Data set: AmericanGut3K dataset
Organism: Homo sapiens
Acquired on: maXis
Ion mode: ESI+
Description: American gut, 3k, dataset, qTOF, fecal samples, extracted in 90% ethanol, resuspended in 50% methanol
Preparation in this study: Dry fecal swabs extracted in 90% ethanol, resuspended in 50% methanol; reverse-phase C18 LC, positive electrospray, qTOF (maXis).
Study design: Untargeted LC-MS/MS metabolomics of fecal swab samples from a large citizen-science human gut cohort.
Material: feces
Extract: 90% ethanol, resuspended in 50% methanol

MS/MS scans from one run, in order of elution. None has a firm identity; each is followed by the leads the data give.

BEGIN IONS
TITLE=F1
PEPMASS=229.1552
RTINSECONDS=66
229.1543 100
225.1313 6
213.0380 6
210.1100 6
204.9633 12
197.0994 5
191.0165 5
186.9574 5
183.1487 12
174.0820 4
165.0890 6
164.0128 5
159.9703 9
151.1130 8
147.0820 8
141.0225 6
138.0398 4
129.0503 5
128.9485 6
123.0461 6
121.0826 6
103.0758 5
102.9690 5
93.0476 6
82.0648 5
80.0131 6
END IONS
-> Ion formula probably C11H21N2O3+. This scan alone may not settle the call.

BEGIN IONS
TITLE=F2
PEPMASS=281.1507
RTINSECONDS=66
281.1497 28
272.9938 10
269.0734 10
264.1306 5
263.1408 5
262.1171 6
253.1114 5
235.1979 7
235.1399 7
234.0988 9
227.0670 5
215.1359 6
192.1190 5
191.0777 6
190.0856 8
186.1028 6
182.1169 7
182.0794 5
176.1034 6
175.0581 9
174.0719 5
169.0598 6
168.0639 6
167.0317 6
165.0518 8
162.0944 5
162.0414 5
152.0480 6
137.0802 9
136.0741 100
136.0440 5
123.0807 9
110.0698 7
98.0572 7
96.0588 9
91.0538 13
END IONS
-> Fragments with one fitting formula: 123.0807 C8H11O+, 91.0538 C7H7+.

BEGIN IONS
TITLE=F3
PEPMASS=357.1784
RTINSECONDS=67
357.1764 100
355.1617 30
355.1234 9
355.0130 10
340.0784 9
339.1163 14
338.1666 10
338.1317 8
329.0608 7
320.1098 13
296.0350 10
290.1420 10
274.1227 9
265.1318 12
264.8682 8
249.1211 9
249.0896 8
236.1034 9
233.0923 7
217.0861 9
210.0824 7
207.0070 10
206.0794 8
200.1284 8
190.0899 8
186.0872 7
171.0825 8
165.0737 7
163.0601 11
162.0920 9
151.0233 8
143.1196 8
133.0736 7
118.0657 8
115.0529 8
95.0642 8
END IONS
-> Ion formula probably C18H26N2NaO4+.
